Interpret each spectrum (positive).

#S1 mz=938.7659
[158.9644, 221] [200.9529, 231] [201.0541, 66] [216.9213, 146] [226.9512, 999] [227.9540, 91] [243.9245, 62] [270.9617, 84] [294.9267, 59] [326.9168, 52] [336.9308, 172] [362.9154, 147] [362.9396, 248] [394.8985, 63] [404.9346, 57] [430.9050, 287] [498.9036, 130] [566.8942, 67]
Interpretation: Likely salt cluster ion: C10H17O27P2Na10K2+. This scan alone may not settle the call. Confidence 0.68. Eluted at 10.5 min.

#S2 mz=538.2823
[120.0821, 51] [148.0043, 999](C2H7NNaO3S+) [176.1469, 62](C9H22NS+) [191.1097, 53](C9H19O2S+) [283.1158, 63] [330.9604, 61] [337.2518, 109] [377.2646, 66] [378.2325, 70](C18H36NO5S+ (C8H9NaO2 lost)) [411.2430, 103] [413.2470, 129] [414.2005, 57] [414.2798, 127] [464.2649, 63] [484.2113, 82] [484.2501, 307] [502.2579, 111] [520.2775, 57]
Interpretation: [M+Na]+ of C26H45NO7S; a weak lead is Taurocholic acid, CC(CCC(=O)NCCS(=O)(=O)O)C1CCC2C3C(O)CC4CC(O)CCC4(C)C3CC(O)C12C or something close to it. Class: Steroids and steroid derivatives. Confidence 0.61. Eluted at 3.6 min.
Chance of each structure for C26H45NO7S [M+Na]+: 0.06 taurohyocholic acid, CC(CCC(=O)NCCS(=O)(=O)O)C1CCC2C3C(O)C(O)C4CC(O)CCC4(C)C3CCC12C; 0.05 CC(CCC(=O)NCCS(=O)(=O)O)C1CCC2C3C(O)CC4CC(O)CCC4(C)C3C(O)CC12C; 0.05 CC(CCC(=O)NCCS(=O)(=O)O)C1CCC2C3C(O)CC4CC(O)CCC4(C)C3(O)CCC12C; 0.05 CC(CCC(=O)NCCS(=O)(=O)O)C1CCC2C3CC(O)C4CC(O)CCC4(C)C3CC(O)C12C; 0.04 Taurocholic acid, CC(CCC(=O)NCCS(=O)(=O)O)C1CCC2C3C(O)CC4CC(O)CCC4(C)C3CC(O)C12C; 0.75 none of these

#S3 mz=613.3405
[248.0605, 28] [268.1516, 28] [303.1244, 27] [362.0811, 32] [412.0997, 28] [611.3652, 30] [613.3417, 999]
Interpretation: Composition C26H54NaO14+; not identified further. Another ion of the same compound would help confirm this. Eluted at 3.3 min.

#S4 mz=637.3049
[147.1166, 142](C11H15+) [158.9690, 105] [239.0464, 174](C11H12O4P+) [264.2485, 73] [295.1124, 71](C22H15O+) [301.2126, 91] [337.0224, 515] [338.0185, 123] [393.0236, 157] [393.0848, 782](C15H23O8P2+) [394.0861, 170] [469.1105, 71] [525.1813, 819](C25H35O8P2+ (C8H16 lost)) [526.1734, 140] [581.2369, 999](C29H43O8P2+ (C4H8 lost)) [582.2403, 344] [583.2336, 74] [637.2994, 138](precursor)
Interpretation: Tentative composition C33H51O8P2+. Confidence 0.58. Eluted at 7.5 min.
Chance of each structure for C33H50O8P2 [M+H]+: 0.47 CC(C)(C)c1ccc(OP2(=O)OCC3(CO2)COP(=O)(Oc2ccc(C(C)(C)C)cc2C(C)(C)C)OC3)c(C(C)(C)C)c1; 0.53 none of these

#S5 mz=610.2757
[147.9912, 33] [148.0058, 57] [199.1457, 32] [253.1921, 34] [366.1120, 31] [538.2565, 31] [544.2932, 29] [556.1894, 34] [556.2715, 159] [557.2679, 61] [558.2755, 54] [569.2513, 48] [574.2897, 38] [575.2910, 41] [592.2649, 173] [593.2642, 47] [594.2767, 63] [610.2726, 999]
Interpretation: Losses from the precursor: H2O to 592.2649. Eluted at 4.6 min.

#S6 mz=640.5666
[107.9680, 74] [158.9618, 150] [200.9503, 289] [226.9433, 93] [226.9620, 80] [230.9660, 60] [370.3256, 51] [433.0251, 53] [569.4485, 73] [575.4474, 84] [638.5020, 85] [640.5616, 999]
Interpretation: Tentative composition C40H75NNaO3+. Another ion of the same compound would help confirm this. Eluted at 10.0 min.

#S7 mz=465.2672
[107.0865, 345](C8H11+) [131.0851, 480](C10H11+) [147.1141, 568] [159.1178, 528](C12H15+) [173.1335, 577](C13H17+) [185.1337, 356](C14H17+) [199.1478, 406](C15H19+) [201.1614, 377] [213.1630, 999](C16H21+) [215.1803, 338](C16H23+) [227.1769, 512] [253.1936, 440](C19H25+) [255.2104, 900](C19H27+) [281.2263, 703](C21H29+ (C5H12O5S lost)) [282.2349, 550] [351.3025, 875] [367.2956, 760](C26H39O+ (H2O4S lost)) [447.2566, 988](C26H39O4S+ (H2O lost))
Interpretation: Tentative composition C26H41O5S+. May be an in-source fragment. Confidence 0.59. Eluted at 5.2 min.

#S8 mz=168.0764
[95.0600, 999](C5H7N2+ (C2H3NO2 lost)) [96.0649, 68] [97.0752, 32] [102.0381, 51] [103.0520, 227] [107.0567, 55] [110.0714, 31] [119.0696, 37] [120.0809, 655] [121.0655, 32] [121.0848, 52] [122.0727, 52] [124.0849, 67] [133.0404, 29] [136.0964, 26] [149.0293, 37] [166.1037, 25] [168.0775, 66](precursor)
Interpretation: Likely Spinacine, O=C(O)C1Cc2[nH]cnc2CN1 (C7H9N3O2, [M+H]+). Class: Carboxylic acids and derivatives. Confidence 0.89. Eluted at 0.3 min.
Chance of each structure for C7H9N3O2 [M+H]+: 0.89 Spinacine, O=C(O)C1Cc2[nH]cnc2CN1; 0.11 none of these

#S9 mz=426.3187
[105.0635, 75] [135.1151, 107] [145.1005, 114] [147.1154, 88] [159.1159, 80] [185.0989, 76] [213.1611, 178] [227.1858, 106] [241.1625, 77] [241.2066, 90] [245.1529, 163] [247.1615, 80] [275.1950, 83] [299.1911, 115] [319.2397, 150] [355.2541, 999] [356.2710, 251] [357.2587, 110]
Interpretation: Tentative composition C24H44NO5+. Eluted at 5.0 min.

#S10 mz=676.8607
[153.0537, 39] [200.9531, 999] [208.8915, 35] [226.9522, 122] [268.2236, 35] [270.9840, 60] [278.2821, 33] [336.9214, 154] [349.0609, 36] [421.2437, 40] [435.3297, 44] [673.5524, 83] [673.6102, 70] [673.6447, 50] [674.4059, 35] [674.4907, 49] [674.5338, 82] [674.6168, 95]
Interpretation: Likely inorganic or metal-containing ion. This scan alone may not settle the call. Confidence 0.76. Eluted at 9.7 min.

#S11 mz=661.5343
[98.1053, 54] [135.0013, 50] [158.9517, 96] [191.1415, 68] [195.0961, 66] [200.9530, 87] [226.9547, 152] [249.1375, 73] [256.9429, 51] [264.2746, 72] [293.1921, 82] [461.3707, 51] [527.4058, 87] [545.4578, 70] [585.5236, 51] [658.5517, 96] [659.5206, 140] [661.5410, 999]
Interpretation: Tentative composition C41H73O6+. This scan alone may not settle the call. Eluted at 9.8 min.

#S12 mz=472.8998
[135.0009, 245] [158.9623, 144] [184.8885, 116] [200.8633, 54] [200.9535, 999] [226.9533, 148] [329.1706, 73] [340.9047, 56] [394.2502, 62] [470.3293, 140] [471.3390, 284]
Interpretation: Likely inorganic or metal-containing ion. Confidence 0.80. Eluted at 8.8 min.

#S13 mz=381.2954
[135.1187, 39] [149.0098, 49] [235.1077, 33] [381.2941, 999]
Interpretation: Tentative composition C21H42NaO4+. Another ion of the same compound would help confirm this. Eluted at 7.7 min.

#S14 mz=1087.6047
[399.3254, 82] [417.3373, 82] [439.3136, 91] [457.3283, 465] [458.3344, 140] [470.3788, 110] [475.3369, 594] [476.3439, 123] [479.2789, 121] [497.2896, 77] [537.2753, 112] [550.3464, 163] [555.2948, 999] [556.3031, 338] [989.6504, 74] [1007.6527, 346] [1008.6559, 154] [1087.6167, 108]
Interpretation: Composition C54H96NaO16S2+; not identified further. Eluted at 4.9 min.

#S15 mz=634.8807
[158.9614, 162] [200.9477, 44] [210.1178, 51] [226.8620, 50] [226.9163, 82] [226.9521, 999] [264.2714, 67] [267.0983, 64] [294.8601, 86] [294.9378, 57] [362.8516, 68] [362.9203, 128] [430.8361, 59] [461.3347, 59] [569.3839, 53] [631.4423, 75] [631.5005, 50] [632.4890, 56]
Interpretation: Likely inorganic or metal-containing ion. This scan alone may not settle the call. Confidence 0.76. Eluted at 8.9 min.

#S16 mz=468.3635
[104.1055, 152] [124.9969, 72] [143.1118, 115] [161.1327, 76](C12H17+) [184.0710, 222] [189.1550, 68] [199.1566, 66] [201.1593, 79] [209.1543, 93](C13H21O2+) [213.1671, 158] [227.1817, 139] [241.1932, 78](C18H25+) [254.1996, 67] [287.2009, 69] [355.2603, 69](C24H35O2+ (C3H15NO3 lost)) [397.3115, 999](C27H41O2+ (H9NO3 lost)) [398.3106, 236] [415.3220, 117](C27H43O3+ (2 H2O + NH3 lost))
Interpretation: Tentative composition C27H50NO5+. This scan alone may not settle the call. Confidence 0.88. Eluted at 5.7 min.

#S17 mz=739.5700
[146.9608, 138] [146.9843, 407](C4H4O4P+) [184.0737, 919] [185.0672, 158] [186.0812, 66] [301.2089, 118] [327.1646, 77] [328.2124, 68] [381.2969, 576] [382.2990, 143] [383.3013, 121] [464.1882, 66] [556.5009, 999] [557.5077, 415] [558.5051, 75] [680.5005, 726](C37H72NNaO6P+ (C3H9N lost)) [681.4926, 346](C36H71N2NaO6P+ (C4H10 lost)) [682.5070, 184]
Interpretation: Tentative composition C40H81N2NaO6P+. Confidence 0.66. Eluted at 7.5 min.

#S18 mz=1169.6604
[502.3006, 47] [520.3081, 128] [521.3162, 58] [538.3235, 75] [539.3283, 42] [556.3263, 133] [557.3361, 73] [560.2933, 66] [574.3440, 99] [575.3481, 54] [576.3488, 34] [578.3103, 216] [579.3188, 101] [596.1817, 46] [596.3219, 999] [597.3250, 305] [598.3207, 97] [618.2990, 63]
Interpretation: Tentative composition C58H102N2NaO16S2+. Another ion of the same compound would help confirm this. Much of the strong signal is not assigned to this ion. Eluted at 4.4 min.

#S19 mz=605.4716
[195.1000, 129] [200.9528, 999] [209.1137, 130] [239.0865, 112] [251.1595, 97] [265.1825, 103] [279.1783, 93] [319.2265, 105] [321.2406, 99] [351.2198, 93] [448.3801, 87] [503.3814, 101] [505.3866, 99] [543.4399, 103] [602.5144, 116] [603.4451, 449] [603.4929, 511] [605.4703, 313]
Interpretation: Tentative composition C37H65O6+. This scan alone may not settle the call. Much of the strong signal is not assigned to this ion. Eluted at 9.2 min.

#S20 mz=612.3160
[148.0042, 407](C2H7NNaO3S+) [253.1930, 58] [405.2731, 182] [415.2799, 61] [522.2637, 96] [540.2888, 102] [541.2827, 61] [550.2219, 123] [554.2432, 118](C25H41NNaO9S+ (C4H10 lost)) [558.2841, 999] [559.2913, 352] [560.2521, 84] [560.2961, 131] [576.2924, 339] [577.3080, 112] [578.2972, 57] [594.2996, 190] [610.2594, 84]
Interpretation: Tentative composition C29H51NNaO9S+. Another ion of the same compound would help confirm this. Confidence 0.73. Eluted at 4.3 min.

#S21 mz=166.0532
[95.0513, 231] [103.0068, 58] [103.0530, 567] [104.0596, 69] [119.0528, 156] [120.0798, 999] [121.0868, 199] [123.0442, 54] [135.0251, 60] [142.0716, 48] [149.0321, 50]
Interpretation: Tentative composition C5H12NO3S+. Another ion of the same compound would help confirm this. Much of the strong signal is not assigned to this ion. Eluted at 0.3 min.

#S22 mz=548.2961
[104.1080, 107](C5H14NO+) [120.9694, 169](C2H2O4P+) [146.9823, 116](C2H5NaO4P+) [184.0742, 488] [189.9877, 271](C3H6NNaO5P+) [195.0026, 465](C3H9NaO6P+) [207.9980, 672](C3H8NNaO6P+) [341.3044, 784](C21H41O3+) [342.3117, 221](C22H41NNa+) [343.3134, 87] [381.2935, 83] [443.2548, 361] [461.2625, 999] [462.2654, 206] [463.2707, 114] [487.2766, 382](C23H45NaO7P+ (CH3NO2 lost)) [488.2839, 126] [548.3000, 203](precursor)
Interpretation: A weak lead: LPS 18:0, C24H48NO9P, [M+Na]+. Confidence 0.52. Eluted at 6.5 min.

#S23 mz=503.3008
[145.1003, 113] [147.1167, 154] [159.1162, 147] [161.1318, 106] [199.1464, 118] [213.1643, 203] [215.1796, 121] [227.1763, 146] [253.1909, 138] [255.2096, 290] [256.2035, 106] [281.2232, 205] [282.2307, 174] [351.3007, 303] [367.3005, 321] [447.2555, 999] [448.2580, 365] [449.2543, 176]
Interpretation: Composition C26H47O7S+; not identified further. This scan alone may not settle the call. Eluted at 5.2 min.

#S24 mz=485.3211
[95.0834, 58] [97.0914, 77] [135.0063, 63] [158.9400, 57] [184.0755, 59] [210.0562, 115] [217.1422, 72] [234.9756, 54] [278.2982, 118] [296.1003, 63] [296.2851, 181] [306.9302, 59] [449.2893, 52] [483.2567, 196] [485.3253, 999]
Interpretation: Tentative composition C28H46NaO5+. This scan alone may not settle the call. Eluted at 5.9 min.

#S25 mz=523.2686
[425.3005, 166](C26H42NaO3+ (H2O4S lost)) [426.3074, 45] [427.3167, 117](C26H44NaO3+ (O4S lost)) [428.3224, 30] [443.3121, 999](C26H44NaO4+ (SO3 lost)) [444.3153, 305] [445.3224, 74] [461.3208, 38]
Interpretation: Tentative composition C26H44NaO7S+. Confidence 0.65. Eluted at 5.2 min.
Chance of each structure for C26H44O7S [M+Na]+: 0.14 C=CC(CCC(C)C1CCC2C3C(O)CC4CC(O)CCC4(C)C3CC(O)C12C)OS(=O)(=O)O (in silico); 0.86 none of these

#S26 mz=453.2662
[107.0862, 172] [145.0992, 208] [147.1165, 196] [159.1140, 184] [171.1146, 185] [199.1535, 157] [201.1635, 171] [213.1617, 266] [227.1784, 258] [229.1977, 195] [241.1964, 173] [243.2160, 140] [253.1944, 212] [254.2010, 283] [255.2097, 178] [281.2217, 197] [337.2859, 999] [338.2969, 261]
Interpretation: Likely formula C25H44O7S ([M+H-2H2O]+, ion C25H41O5S+). Eluted at 4.8 min.

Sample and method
Source given for the study: animalia
Instrument: maXis
Preparation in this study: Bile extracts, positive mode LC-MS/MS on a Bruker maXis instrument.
Material: bile
Method: positive mode LC-MS/MS, maXis
Dataset: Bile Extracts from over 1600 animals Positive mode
Keywords: Bile Acids, Animals, Bile Salts
